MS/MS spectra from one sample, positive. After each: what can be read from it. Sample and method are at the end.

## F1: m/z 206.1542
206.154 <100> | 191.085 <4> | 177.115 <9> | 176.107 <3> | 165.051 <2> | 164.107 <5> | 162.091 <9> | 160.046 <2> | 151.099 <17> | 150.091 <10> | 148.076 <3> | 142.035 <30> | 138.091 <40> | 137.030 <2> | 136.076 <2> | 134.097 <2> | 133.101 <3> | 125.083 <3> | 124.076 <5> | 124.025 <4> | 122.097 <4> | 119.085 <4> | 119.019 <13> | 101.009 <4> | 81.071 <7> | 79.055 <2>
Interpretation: Ion C13H20NO+, likely [M+H]+ of C13H19NO; structure open. (p = 0.81). CE 27.5.
Annotated peaks: m/z 79.055 C6H7+ | m/z 81.071 C6H9+ | m/z 119.085 C9H11+ | m/z 122.097 C8H12N+ | m/z 124.076 C7H10NO+ | m/z 133.101 C10H13+ | m/z 134.097 C9H12N+ | m/z 136.076 C8H10NO+ | m/z 138.091 C8H12NO+ | m/z 148.076 C9H10NO+ | m/z 150.091 C9H12NO+ | m/z 151.099 C9H13NO+• | m/z 162.091 C10H12NO+ | m/z 164.107 C10H14NO+ | m/z 176.107 C11H14NO+ | m/z 206.154 C13H20NO+ (precursor)

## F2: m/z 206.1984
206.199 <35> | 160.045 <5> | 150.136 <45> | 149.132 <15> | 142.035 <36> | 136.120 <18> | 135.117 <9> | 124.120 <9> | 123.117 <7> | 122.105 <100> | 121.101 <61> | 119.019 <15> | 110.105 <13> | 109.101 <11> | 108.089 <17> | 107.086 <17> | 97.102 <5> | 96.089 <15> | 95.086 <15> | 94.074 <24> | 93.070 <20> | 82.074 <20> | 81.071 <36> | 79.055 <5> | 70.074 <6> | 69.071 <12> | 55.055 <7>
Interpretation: Precursor loses C4H8 to 150.136. CE 27.5.

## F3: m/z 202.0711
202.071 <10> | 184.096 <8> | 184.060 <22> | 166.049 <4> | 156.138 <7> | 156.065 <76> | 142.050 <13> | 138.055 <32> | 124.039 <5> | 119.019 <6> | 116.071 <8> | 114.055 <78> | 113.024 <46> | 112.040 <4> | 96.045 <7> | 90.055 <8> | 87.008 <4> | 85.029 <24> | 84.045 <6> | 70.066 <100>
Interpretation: Ion C8H12NO5+, likely [M+H]+ of C8H11NO5; structure open. (p = 0.88). CE 27.5.
Annotated peaks: m/z 70.066 C4H8N+ | m/z 84.045 C4H6NO+ | m/z 85.029 C4H5O2+ | m/z 87.008 C3H3O3+ | m/z 90.055 C3H8NO2+ | m/z 96.045 C5H6NO+ | m/z 112.040 C5H6NO2+ | m/z 113.024 C5H5O3+ | m/z 114.055 C5H8NO2+ | m/z 116.071 C5H10NO2+ | m/z 124.039 C6H6NO2+ | m/z 138.055 C7H8NO2+ | m/z 142.050 C6H8NO3+ | m/z 156.065 C7H10NO3+ | m/z 166.049 C8H8NO3+ | m/z 184.060 C8H10NO4+ | m/z 202.071 C8H12NO5+ (precursor)
Chance of each structure for C8H11NO5 [M+H]+: 1-(2-carboxyacetyl)pyrrolidine-2-carboxylic acid, O=C(O)CC(=O)N1CCCC1C(=O)O: 39% | other: 61%

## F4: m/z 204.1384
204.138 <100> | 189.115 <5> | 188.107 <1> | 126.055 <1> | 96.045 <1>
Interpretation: Ion C13H18NO+, likely [M+H]+ of C13H17NO; structure open. (p = 0.85). CE 27.5.
Annotated peaks: m/z 96.045 C5H6NO+ | m/z 188.107 C12H14NO+ | m/z 189.115 C12H15NO+• | m/z 204.138 C13H18NO+ (precursor)
Chance of each structure for C13H17NO [M+H]+: 5-methoxy-1,3,3-trimethyl-2-methylideneindole, C=C1N(C)c2ccc(OC)cc2C1(C)C: 28% | COc1cc2c3c(c1)CCCN3CCC2: 4% | other: 68%

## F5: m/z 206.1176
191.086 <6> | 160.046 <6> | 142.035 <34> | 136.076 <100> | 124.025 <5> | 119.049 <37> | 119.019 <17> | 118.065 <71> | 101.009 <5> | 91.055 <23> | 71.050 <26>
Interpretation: Ion C12H16NO2+, likely [M+H]+ of C12H15NO2; structure open. (p = 0.86). CE 27.5.
Annotated peaks: m/z 71.050 C4H7O+ | m/z 91.055 C7H7+ | m/z 118.065 C8H8N+ | m/z 119.049 C8H7O+ | m/z 136.076 C8H10NO+

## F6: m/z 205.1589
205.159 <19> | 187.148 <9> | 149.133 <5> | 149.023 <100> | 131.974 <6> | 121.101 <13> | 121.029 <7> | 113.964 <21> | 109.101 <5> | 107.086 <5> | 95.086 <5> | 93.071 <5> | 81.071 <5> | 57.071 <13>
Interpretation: Tentative composition C14H21O+. The call may need more than this one scan. Much of the strong signal is not assigned to this ion. CE 27.5.

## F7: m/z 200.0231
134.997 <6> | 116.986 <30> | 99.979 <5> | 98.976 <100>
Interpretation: Reads as inorganic or metal-containing ion. (p = 0.80). CE 27.5.

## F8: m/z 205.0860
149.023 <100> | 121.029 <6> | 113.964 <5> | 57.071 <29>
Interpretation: Tentatively Monobutyl phthalate, CCCCOC(=O)c1ccccc1C(=O)O (C12H14O4, [M+H-H2O]+). Class: Benzene and substituted derivatives. (p = 0.55). CE 27.5.
Annotated peaks: m/z 57.071 C4H9+ | m/z 121.029 C7H5O2+ | m/z 149.023 C8H5O3+
Chance of each structure for C12H14O4 [M+H-H2O]+: Monobutyl phthalate, CCCCOC(=O)c1ccccc1C(=O)O: 55% | other: 45%

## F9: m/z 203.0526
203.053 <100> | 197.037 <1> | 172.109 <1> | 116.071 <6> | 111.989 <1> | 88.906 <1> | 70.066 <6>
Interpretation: Precursor loses C3H9NO2 to 111.989. CE 27.5.

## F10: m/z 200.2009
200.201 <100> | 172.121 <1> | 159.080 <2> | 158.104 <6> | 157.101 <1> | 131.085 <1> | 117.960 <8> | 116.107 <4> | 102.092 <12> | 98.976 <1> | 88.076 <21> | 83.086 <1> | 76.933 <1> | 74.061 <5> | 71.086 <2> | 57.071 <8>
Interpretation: Tentative composition C12H26NO+. The call may need more than this one scan. (p = 0.81). CE 27.5.
Annotated peaks: m/z 57.071 C4H9+ | m/z 71.086 C5H11+ | m/z 74.061 C3H8NO+ | m/z 83.086 C6H11+ | m/z 88.076 C4H10NO+ | m/z 102.092 C5H12NO+ | m/z 116.107 C6H14NO+ | m/z 200.201 C12H26NO+ (precursor)
Chance of each structure for C12H25NO [M+H]+: Dodecanamide, CCCCCCCCCCCC(N)=O: 27% | N,N-Dimethyldecanamide, CCCCCCCCCC(=O)N(C)C: 4% | other: 69%

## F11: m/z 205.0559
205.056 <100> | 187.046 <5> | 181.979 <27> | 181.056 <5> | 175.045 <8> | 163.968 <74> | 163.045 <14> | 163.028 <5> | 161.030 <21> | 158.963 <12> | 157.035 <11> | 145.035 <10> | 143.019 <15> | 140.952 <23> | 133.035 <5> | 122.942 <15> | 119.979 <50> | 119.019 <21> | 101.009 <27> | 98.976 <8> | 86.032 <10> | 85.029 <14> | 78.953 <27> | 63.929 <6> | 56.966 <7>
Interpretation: Precursor loses CH2O to 175.045, C2H2O to 163.045, C2H4O2 to 145.035. CE 27.5.

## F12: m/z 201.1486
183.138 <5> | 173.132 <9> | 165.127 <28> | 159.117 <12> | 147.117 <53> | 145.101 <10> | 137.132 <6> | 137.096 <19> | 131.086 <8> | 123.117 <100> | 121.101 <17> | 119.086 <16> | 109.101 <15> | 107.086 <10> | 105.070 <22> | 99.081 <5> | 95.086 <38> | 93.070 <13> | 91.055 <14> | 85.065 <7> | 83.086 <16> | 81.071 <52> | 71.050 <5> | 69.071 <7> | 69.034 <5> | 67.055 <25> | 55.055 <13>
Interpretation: Ion C11H21O3+, likely [M+H]+ of C11H20O3; structure open. (p = 0.85). CE 27.5.
Annotated peaks: m/z 55.055 C4H7+ | m/z 67.055 C5H7+ | m/z 69.034 C4H5O+ | m/z 69.071 C5H9+ | m/z 71.050 C4H7O+ | m/z 81.071 C6H9+ | m/z 83.086 C6H11+ | m/z 85.065 C5H9O+ | m/z 91.055 C7H7+ | m/z 93.070 C7H9+ | m/z 95.086 C7H11+ | m/z 99.081 C6H11O+ | m/z 105.070 C8H9+ | m/z 107.086 C8H11+ | m/z 109.101 C8H13+ | m/z 119.086 C9H11+ | m/z 121.101 C9H13+ | m/z 123.117 C9H15+ | m/z 131.086 C10H11+ | m/z 137.096 C9H13O+ | m/z 137.132 C10H17+ | m/z 147.117 C11H15+ | m/z 165.127 C11H17O+ | m/z 183.138 C11H19O2+

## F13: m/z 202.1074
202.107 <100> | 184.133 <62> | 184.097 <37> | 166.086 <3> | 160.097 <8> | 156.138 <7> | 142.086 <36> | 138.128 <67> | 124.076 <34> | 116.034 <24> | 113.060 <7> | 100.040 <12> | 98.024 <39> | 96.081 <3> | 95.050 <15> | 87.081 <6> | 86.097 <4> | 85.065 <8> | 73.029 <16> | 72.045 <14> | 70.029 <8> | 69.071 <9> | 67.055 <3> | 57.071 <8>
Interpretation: Likely pantothenic acid, CC(C)(CO)C(O)C(=O)NCCC(=O)O (C9H17NO5, [M+H-H2O]+). (p = 0.77). CE 27.5.
Annotated peaks: m/z 57.071 C4H9+ | m/z 67.055 C5H7+ | m/z 69.071 C5H9+ | m/z 70.029 C3H4NO+ | m/z 72.045 C3H6NO+ | m/z 73.029 C3H5O2+ | m/z 85.065 C5H9O+ | m/z 86.097 C5H12N+ | m/z 87.081 C5H11O+ | m/z 95.050 C6H7O+ | m/z 96.081 C6H10N+ | m/z 98.024 C4H4NO2+ | m/z 100.040 C4H6NO2+ | m/z 113.060 C6H9O2+ | m/z 116.034 C4H6NO3+ | m/z 124.076 C7H10NO+ | m/z 142.086 C7H12NO2+ | m/z 160.097 C7H14NO3+ | m/z 166.086 C9H12NO2+ | m/z 184.097 C9H14NO3+ | m/z 202.107 C9H16NO4+ (precursor)
Chance of each structure for C9H17NO5 [M+H-H2O]+: pantothenic acid, CC(C)(CO)C(O)C(=O)NCCC(=O)O: 77% | 3-[(2,5-dihydroxy-4-methylpentanoyl)amino]propanoic acid, CC(CO)CC(O)C(=O)NCCC(=O)O: 6% | other: 17%

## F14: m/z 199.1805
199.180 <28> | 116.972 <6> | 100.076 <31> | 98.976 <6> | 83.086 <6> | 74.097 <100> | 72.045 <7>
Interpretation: Tentative composition C11H23N2O+. The call may need more than this one scan. (p = 0.84). CE 27.5.
Annotated peaks: m/z 72.045 C3H6NO+ | m/z 74.097 C4H12N+ | m/z 83.086 C6H11+ | m/z 100.076 C5H10NO+ | m/z 199.180 C11H23N2O+ (precursor)
Chance of each structure for C11H22N2O [M+H]+: 3-cyclohexyl-1,1-diethylurea, CCN(CC)C(=O)NC1CCCCC1: 14% | other: 86%

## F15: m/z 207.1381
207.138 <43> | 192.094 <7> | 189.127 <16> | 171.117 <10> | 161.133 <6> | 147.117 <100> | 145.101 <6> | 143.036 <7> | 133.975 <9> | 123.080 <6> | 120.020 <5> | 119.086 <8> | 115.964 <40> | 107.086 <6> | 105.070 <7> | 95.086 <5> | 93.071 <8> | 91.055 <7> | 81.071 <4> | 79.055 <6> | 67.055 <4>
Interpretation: Ion C13H19O2+, likely [M+H]+ of C13H18O2; structure open. (p = 0.78). CE 27.5.
Annotated peaks: m/z 67.055 C5H7+ | m/z 79.055 C6H7+ | m/z 81.071 C6H9+ | m/z 91.055 C7H7+ | m/z 93.071 C7H9+ | m/z 95.086 C7H11+ | m/z 105.070 C8H9+ | m/z 107.086 C8H11+ | m/z 119.086 C9H11+ | m/z 123.080 C8H11O+ | m/z 145.101 C11H13+ | m/z 147.117 C11H15+ | m/z 161.133 C12H17+ | m/z 171.117 C13H15+ | m/z 189.127 C13H17O+ | m/z 207.138 C13H19O2+ (precursor)
Chance of each structure for C13H18O2 [M+H]+: 5-[2-(2-bicyclo[2.2.1]hept-3-enyl)ethyl]oxolan-2-one, O=C1CCC(CCC2C=C3CCC2C3)O1: 4% | CC1=CC23OC(=O)CC2CCCC3CC1: 4% | spiro[adamantane-2,5'-oxolane]-2'-one, O=C1CCC2(O1)C1CC3CC(C1)CC2C3: 4% | other: 88%

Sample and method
Species named by the depositors: Taxus wallichiana var. chinensis
Instrument: Q Exactive
Project: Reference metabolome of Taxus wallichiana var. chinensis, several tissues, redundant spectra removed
